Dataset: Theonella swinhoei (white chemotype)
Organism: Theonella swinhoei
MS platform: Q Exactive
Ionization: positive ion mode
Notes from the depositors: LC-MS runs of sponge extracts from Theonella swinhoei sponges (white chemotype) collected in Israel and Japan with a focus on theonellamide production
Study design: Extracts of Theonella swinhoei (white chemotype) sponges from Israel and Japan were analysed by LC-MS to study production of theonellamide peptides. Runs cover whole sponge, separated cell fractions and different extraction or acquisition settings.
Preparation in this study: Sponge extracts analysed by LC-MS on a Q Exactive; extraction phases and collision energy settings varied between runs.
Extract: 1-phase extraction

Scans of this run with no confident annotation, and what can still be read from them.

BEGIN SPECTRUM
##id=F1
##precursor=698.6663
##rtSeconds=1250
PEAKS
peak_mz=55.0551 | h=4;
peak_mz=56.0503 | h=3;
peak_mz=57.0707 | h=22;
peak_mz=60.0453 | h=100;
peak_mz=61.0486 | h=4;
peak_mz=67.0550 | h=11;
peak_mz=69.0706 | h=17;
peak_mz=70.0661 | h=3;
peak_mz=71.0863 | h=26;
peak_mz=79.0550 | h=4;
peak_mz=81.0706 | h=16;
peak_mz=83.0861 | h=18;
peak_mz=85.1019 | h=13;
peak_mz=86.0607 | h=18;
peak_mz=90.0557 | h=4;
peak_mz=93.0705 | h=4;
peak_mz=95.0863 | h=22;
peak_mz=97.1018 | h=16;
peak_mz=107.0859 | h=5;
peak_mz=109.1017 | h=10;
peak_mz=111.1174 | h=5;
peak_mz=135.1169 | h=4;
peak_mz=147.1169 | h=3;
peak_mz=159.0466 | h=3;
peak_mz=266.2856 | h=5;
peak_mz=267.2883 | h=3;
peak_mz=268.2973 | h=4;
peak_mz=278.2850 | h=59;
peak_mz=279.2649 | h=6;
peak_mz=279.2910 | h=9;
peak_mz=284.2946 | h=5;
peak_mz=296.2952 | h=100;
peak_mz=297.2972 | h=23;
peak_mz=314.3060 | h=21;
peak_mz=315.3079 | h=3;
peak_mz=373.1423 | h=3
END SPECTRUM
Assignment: Probably Cer 43:0;O4, C43H87NO5, as [M+H]+. (p = 0.87).
Peaks:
m/z 314.3060 C19H40NO2+
m/z 296.2952 C19H38NO+
m/z 278.2850 C19H36N+
m/z 266.2856 C18H36N+
m/z 111.1174 C8H15+
m/z 109.1017 C8H13+
m/z 107.0859 C8H11+
m/z 97.1018 C7H13+
m/z 95.0863 C7H11+
m/z 90.0557 C3H8NO2+
m/z 86.0607 C4H8NO+
m/z 85.1019 C6H13+
m/z 83.0861 C6H11+
m/z 81.0706 C6H9+
m/z 71.0863 C5H11+
m/z 69.0706 C5H9+
m/z 67.0550 C5H7+
m/z 60.0453 C2H6NO+
m/z 57.0707 C4H9+

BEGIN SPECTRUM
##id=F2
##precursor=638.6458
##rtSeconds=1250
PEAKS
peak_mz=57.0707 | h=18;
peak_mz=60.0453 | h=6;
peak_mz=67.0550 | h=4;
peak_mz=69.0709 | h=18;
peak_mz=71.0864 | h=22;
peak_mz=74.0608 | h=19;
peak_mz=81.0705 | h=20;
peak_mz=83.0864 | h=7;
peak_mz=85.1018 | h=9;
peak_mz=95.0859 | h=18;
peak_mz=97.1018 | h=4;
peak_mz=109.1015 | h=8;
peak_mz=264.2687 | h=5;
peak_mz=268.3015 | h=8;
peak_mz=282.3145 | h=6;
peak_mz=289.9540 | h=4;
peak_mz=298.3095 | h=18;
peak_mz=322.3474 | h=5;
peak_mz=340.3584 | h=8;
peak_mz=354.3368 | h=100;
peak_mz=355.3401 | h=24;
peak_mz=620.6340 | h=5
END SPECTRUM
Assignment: A weak lead: Cer 41:0;O2, C41H83NO3, [M+H]+. (p = 0.62).
Peaks:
m/z 620.6340 C41H82NO2+ (loss of H2O)
m/z 354.3368 C22H44NO2+
m/z 340.3584 C22H46NO+
m/z 322.3474 C22H44N+
m/z 268.3015 C18H38N+
m/z 264.2687 C18H34N+
m/z 109.1015 C8H13+
m/z 95.0859 C7H11+
m/z 85.1018 C6H13+
m/z 83.0864 C6H11+
m/z 81.0705 C6H9+
m/z 74.0608 C3H8NO+
m/z 71.0864 C5H11+
m/z 69.0709 C5H9+
m/z 67.0550 C5H7+
m/z 60.0453 C2H6NO+
m/z 57.0707 C4H9+

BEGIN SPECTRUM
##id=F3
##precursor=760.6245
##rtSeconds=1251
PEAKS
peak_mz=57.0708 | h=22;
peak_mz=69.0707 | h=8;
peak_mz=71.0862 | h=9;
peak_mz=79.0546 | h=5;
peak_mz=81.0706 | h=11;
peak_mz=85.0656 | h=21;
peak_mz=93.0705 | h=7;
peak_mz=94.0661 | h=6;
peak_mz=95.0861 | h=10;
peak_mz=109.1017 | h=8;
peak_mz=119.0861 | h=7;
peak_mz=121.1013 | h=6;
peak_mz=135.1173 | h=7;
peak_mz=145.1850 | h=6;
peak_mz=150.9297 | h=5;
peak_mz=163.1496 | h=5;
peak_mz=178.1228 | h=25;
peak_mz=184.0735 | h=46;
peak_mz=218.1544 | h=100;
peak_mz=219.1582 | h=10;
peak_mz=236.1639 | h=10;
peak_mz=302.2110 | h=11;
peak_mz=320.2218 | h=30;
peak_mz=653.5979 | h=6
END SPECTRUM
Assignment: By mass alone: 119.0861 C9H11+, 109.1017 C8H13+, 95.0861 C7H11+, 94.0661 C6H8N+, 93.0705 C7H9+, 85.0656 C5H9O+, 81.0706 C6H9+, 71.0862 C5H11+, 69.0707 C5H9+, 57.0708 C4H9+. No confident formula. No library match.

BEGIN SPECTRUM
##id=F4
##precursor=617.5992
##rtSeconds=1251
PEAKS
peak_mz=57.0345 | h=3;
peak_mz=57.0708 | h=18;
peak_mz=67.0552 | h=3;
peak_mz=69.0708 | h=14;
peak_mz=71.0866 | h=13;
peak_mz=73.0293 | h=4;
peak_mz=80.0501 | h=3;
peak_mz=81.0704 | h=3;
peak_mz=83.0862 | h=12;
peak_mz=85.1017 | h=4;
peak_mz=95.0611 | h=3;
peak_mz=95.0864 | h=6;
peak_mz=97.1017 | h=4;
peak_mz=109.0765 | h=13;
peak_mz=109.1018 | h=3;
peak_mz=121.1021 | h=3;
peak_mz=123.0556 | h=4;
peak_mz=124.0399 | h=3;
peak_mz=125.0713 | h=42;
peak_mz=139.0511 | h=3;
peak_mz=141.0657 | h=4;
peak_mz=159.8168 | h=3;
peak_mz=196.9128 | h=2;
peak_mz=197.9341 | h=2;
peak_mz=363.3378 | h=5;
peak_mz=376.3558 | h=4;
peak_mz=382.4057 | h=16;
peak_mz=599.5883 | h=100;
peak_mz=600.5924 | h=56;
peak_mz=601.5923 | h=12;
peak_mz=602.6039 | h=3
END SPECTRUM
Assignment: By mass alone: 125.0713 C6H9N2O+, 109.0765 C6H9N2+, 95.0864 C7H11+, 83.0862 C6H11+, 69.0708 C5H9+, 57.0708 C4H9+. No confident formula. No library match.

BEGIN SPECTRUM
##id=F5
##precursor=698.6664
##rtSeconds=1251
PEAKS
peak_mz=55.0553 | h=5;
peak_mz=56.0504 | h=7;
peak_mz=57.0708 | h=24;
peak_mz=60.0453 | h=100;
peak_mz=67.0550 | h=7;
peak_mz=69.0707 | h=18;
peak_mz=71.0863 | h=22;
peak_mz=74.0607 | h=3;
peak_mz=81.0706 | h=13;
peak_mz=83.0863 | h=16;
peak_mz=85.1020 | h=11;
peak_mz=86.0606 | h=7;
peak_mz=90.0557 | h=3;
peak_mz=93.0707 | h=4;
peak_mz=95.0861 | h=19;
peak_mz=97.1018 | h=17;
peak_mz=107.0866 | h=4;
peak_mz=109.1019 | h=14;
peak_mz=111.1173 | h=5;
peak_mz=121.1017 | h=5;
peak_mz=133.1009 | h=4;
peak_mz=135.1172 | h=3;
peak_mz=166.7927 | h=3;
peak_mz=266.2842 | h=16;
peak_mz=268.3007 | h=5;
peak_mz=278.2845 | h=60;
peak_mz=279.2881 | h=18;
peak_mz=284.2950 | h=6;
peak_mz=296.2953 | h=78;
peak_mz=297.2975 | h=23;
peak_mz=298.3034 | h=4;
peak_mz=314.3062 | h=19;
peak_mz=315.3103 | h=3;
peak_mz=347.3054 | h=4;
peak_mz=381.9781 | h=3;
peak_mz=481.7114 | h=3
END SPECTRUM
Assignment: Probably Cer 43:0;O4, C43H87NO5, as [M+H]+. (p = 0.87).
Peaks:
m/z 314.3062 C19H40NO2+
m/z 296.2953 C19H38NO+
m/z 284.2950 C18H38NO+
m/z 278.2845 C19H36N+
m/z 268.3007 C18H38N+
m/z 266.2842 C18H36N+
m/z 133.1009 C10H13+
m/z 111.1173 C8H15+
m/z 109.1019 C8H13+
m/z 97.1018 C7H13+
m/z 95.0861 C7H11+
m/z 86.0606 C4H8NO+
m/z 85.1020 C6H13+
m/z 83.0863 C6H11+
m/z 81.0706 C6H9+
m/z 71.0863 C5H11+
m/z 69.0707 C5H9+
m/z 67.0550 C5H7+
m/z 60.0453 C2H6NO+
m/z 57.0708 C4H9+
m/z 56.0504 C3H6N+
m/z 55.0553 C4H7+

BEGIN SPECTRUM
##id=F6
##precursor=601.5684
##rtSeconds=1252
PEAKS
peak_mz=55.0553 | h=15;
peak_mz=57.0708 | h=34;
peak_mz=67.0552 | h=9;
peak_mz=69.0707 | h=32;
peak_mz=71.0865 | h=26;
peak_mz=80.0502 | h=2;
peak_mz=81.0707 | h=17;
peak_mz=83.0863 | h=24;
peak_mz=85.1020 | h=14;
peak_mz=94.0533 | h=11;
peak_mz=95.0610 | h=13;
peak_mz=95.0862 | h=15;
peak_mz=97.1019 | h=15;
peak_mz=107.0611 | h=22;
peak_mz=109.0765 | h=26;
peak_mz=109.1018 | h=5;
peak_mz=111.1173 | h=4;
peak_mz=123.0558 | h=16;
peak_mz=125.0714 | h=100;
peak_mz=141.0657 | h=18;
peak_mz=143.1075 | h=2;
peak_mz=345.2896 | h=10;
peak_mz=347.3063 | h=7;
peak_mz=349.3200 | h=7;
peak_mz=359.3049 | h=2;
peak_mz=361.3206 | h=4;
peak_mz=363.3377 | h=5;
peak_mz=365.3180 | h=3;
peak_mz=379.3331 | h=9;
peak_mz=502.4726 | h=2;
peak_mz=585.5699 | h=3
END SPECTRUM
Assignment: By mass alone: 125.0714 C6H9N2O+, 123.0558 C6H7N2O+, 109.0765 C6H9N2+, 107.0611 C6H7N2+, 97.1019 C7H13+, 95.0862 C7H11+, 95.0610 C5H7N2+, 85.1020 C6H13+, 83.0863 C6H11+, 81.0707 C6H9+, 71.0865 C5H11+, 69.0707 C5H9+, 57.0708 C4H9+. Formula candidates: C39H73N2O2+, score 0.20. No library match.

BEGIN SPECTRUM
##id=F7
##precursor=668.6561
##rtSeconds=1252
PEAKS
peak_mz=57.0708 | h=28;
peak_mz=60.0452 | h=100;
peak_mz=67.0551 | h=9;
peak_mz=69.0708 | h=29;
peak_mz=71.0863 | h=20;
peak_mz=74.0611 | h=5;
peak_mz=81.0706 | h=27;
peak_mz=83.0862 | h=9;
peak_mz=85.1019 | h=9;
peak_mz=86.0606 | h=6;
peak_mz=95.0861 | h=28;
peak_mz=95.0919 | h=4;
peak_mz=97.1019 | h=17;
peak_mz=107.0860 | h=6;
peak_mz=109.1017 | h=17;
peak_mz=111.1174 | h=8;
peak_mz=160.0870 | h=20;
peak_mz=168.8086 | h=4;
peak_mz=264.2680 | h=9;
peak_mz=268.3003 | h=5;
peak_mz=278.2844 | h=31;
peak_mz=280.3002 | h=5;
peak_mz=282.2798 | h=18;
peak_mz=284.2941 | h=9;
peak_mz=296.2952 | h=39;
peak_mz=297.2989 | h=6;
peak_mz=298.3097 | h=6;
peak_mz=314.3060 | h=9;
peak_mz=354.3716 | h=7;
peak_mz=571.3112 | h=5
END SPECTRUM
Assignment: C42H86NO4+; most likely C42H85NO4 as [M+H]+. No structure assigned. (p = 0.88).
Peaks:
m/z 314.3060 C19H40NO2+
m/z 296.2952 C19H38NO+
m/z 282.2798 C18H36NO+
m/z 280.3002 C19H38N+
m/z 278.2844 C19H36N+
m/z 268.3003 C18H38N+
m/z 111.1174 C8H15+
m/z 109.1017 C8H13+
m/z 107.0860 C8H11+
m/z 97.1019 C7H13+
m/z 95.0861 C7H11+
m/z 86.0606 C4H8NO+
m/z 85.1019 C6H13+
m/z 83.0862 C6H11+
m/z 81.0706 C6H9+
m/z 74.0611 C3H8NO+
m/z 71.0863 C5H11+
m/z 69.0708 C5H9+
m/z 67.0551 C5H7+
m/z 60.0452 C2H6NO+
m/z 57.0708 C4H9+

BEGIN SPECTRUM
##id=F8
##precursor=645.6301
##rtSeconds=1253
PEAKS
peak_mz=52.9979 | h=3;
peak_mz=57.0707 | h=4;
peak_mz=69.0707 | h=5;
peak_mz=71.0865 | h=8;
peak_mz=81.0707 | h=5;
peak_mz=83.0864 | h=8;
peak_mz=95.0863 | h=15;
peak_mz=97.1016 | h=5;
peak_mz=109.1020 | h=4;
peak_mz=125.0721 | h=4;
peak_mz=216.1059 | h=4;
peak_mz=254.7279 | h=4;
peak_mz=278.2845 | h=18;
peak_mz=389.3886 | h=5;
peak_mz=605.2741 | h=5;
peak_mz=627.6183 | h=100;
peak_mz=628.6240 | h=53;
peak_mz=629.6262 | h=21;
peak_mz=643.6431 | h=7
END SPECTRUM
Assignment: By mass alone: 95.0863 C7H11+, 83.0864 C6H11+, 71.0865 C5H11+. No confident formula. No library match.

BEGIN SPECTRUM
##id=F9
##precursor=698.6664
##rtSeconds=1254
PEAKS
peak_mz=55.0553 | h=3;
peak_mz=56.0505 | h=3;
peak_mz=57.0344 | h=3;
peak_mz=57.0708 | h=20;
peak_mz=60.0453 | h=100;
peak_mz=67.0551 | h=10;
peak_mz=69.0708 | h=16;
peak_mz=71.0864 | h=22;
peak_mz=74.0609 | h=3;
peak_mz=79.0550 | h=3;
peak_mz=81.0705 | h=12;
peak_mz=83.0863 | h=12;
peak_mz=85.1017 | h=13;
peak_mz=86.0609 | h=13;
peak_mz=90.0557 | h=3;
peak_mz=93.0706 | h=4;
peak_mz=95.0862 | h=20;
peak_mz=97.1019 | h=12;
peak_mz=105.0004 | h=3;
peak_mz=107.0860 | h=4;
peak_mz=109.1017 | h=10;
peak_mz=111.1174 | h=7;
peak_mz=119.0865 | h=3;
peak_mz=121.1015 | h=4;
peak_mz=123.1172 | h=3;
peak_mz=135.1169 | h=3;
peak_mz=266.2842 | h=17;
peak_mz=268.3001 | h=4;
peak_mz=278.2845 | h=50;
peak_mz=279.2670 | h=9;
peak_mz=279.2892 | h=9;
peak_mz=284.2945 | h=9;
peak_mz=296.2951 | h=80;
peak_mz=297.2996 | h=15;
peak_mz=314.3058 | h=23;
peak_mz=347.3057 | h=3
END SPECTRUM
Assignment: Probably Cer 43:0;O4, C43H87NO5, as [M+H]+. (p = 0.87).
Peaks:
m/z 314.3058 C19H40NO2+
m/z 296.2951 C19H38NO+
m/z 278.2845 C19H36N+
m/z 268.3001 C18H38N+
m/z 266.2842 C18H36N+
m/z 111.1174 C8H15+
m/z 109.1017 C8H13+
m/z 97.1019 C7H13+
m/z 95.0862 C7H11+
m/z 86.0609 C4H8NO+
m/z 85.1017 C6H13+
m/z 83.0863 C6H11+
m/z 81.0705 C6H9+
m/z 71.0864 C5H11+
m/z 69.0708 C5H9+
m/z 67.0551 C5H7+
m/z 60.0453 C2H6NO+
m/z 57.0708 C4H9+

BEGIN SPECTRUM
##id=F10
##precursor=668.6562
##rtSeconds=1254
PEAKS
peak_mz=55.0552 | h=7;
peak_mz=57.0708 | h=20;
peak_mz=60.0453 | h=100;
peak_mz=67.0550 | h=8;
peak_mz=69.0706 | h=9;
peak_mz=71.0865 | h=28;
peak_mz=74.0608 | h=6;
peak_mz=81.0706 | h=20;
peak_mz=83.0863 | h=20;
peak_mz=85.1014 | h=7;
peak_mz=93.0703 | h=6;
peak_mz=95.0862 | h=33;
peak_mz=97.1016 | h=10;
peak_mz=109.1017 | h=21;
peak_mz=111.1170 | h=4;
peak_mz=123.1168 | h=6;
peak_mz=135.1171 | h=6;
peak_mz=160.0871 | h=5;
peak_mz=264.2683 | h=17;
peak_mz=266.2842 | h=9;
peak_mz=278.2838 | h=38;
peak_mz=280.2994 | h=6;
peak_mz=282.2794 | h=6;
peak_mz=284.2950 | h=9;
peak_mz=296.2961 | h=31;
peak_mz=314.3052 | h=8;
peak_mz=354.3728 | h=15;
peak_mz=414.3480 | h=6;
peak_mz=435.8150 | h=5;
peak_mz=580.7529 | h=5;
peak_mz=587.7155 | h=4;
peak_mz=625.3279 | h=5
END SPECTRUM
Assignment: C42H86NO4+; most likely C42H85NO4 as [M+H]+. No structure assigned. (p = 0.88).
Peaks:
m/z 314.3052 C19H40NO2+
m/z 296.2961 C19H38NO+
m/z 284.2950 C18H38NO+
m/z 282.2794 C18H36NO+
m/z 266.2842 C18H36N+
m/z 123.1168 C9H15+
m/z 111.1170 C8H15+
m/z 109.1017 C8H13+
m/z 97.1016 C7H13+
m/z 95.0862 C7H11+
m/z 93.0703 C7H9+
m/z 85.1014 C6H13+
m/z 83.0863 C6H11+
m/z 81.0706 C6H9+
m/z 74.0608 C3H8NO+
m/z 71.0865 C5H11+
m/z 69.0706 C5H9+
m/z 67.0550 C5H7+
m/z 60.0453 C2H6NO+
m/z 57.0708 C4H9+
m/z 55.0552 C4H7+

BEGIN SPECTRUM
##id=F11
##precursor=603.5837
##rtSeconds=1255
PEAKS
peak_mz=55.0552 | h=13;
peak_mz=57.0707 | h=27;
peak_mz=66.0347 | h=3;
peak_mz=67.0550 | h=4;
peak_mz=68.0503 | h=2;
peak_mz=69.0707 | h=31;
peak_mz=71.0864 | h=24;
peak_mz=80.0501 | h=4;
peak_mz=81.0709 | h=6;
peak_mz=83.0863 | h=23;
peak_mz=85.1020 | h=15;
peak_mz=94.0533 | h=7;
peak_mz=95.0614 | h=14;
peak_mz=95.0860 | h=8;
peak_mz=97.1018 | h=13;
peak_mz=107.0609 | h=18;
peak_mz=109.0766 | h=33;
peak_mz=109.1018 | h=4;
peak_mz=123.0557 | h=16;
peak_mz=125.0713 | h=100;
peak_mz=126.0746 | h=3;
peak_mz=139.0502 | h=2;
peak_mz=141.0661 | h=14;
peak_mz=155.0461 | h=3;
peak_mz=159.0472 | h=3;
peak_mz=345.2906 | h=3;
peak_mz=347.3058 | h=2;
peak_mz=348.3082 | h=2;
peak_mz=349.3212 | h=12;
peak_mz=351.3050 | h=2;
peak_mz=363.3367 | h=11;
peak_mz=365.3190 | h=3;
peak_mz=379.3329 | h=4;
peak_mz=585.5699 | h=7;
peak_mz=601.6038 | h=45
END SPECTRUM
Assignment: By mass alone: 141.0661 C6H9N2O2+, 125.0713 C6H9N2O+, 123.0557 C6H7N2O+, 109.0766 C6H9N2+, 107.0609 C6H7N2+, 97.1018 C7H13+, 95.0860 C7H11+, 95.0614 C5H7N2+, 85.1020 C6H13+, 83.0863 C6H11+, 81.0709 C6H9+, 71.0864 C5H11+, 69.0707 C5H9+, 57.0707 C4H9+. No confident formula. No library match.

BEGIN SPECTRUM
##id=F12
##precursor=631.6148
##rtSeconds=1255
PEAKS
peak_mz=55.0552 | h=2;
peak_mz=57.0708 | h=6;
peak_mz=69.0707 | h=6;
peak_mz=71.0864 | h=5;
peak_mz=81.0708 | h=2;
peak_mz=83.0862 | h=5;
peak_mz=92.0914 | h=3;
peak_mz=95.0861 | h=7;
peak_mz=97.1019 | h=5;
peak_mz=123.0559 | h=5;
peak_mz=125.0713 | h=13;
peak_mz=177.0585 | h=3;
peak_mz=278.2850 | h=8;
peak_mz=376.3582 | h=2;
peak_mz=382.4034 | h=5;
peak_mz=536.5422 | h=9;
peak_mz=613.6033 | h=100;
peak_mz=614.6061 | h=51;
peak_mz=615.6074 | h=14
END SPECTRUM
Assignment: By mass alone: 125.0713 C6H9N2O+, 95.0861 C7H11+, 71.0864 C5H11+, 69.0707 C5H9+, 57.0708 C4H9+. No confident formula. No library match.

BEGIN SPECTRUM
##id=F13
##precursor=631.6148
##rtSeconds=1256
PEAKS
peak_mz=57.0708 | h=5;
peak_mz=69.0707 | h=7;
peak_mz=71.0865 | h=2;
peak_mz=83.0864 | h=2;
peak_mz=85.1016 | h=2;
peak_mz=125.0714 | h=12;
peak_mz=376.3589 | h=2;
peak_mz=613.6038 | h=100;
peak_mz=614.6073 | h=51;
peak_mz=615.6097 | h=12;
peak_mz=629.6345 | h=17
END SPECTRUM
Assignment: By mass alone: 125.0714 C6H9N2O+, 69.0707 C5H9+. No confident formula. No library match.

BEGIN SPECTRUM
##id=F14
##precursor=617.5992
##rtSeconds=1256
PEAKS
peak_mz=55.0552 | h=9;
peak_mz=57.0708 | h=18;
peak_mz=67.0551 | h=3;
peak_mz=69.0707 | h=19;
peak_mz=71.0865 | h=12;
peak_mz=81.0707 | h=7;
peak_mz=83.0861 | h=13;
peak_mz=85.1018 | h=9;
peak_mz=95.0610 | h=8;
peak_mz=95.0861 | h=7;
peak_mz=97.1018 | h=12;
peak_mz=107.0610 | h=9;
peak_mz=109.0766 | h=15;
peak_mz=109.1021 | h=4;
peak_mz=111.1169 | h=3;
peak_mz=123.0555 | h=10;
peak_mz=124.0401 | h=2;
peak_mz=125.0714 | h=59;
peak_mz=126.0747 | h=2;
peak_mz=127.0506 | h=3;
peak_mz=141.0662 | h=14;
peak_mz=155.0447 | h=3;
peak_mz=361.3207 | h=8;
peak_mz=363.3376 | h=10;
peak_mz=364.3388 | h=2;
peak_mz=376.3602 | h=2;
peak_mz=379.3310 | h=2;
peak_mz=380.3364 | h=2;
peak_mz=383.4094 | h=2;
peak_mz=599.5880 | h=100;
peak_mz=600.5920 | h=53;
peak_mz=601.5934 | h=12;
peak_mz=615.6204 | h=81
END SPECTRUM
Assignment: By mass alone: 141.0662 C6H9N2O2+, 125.0714 C6H9N2O+, 109.0766 C6H9N2+, 107.0610 C6H7N2+, 97.1018 C7H13+, 95.0861 C7H11+, 95.0610 C5H7N2+, 85.1018 C6H13+, 83.0861 C6H11+, 81.0707 C6H9+, 71.0865 C5H11+, 69.0707 C5H9+, 55.0552 C4H7+. No confident formula. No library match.

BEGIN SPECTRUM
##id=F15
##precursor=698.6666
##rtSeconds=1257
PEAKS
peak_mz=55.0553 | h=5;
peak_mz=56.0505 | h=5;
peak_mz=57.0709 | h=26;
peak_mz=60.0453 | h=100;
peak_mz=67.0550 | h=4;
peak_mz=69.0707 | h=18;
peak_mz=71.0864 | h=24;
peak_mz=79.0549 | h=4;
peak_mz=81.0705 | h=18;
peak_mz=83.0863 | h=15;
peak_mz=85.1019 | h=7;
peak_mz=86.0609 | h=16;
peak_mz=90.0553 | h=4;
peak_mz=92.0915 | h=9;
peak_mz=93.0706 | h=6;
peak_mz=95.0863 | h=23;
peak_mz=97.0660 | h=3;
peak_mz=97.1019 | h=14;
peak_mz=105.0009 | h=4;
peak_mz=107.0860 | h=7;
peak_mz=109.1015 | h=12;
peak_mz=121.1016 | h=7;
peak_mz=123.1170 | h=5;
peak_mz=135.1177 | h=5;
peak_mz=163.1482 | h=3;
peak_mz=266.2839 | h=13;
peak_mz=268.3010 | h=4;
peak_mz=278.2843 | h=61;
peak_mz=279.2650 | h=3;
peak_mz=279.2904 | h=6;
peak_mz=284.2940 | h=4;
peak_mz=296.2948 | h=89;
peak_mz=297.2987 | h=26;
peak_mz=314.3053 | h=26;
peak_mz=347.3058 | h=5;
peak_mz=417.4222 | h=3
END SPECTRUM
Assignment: Probably Cer 43:0;O4, C43H87NO5, as [M+H]+. (p = 0.87).
Peaks:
m/z 314.3053 C19H40NO2+
m/z 296.2948 C19H38NO+
m/z 278.2843 C19H36N+
m/z 268.3010 C18H38N+
m/z 123.1170 C9H15+
m/z 109.1015 C8H13+
m/z 107.0860 C8H11+
m/z 97.1019 C7H13+
m/z 95.0863 C7H11+
m/z 93.0706 C7H9+
m/z 86.0609 C4H8NO+
m/z 85.1019 C6H13+
m/z 83.0863 C6H11+
m/z 81.0705 C6H9+
m/z 79.0549 C6H7+
m/z 71.0864 C5H11+
m/z 69.0707 C5H9+
m/z 67.0550 C5H7+
m/z 60.0453 C2H6NO+
m/z 57.0709 C4H9+
m/z 56.0505 C3H6N+
m/z 55.0553 C4H7+
